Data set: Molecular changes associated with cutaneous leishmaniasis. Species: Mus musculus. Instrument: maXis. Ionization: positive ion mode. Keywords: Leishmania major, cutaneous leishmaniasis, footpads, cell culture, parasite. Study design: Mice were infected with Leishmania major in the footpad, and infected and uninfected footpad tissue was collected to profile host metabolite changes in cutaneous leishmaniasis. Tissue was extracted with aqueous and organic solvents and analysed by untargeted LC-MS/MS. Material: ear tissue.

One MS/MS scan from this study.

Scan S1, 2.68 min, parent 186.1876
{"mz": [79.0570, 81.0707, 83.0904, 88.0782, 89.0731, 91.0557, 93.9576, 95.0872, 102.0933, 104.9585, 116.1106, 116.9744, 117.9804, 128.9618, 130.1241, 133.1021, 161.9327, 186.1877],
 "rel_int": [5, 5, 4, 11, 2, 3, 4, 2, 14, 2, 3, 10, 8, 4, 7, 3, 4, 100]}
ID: Small ions: 130.1241 C7H16NO+. No formula scored well. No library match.
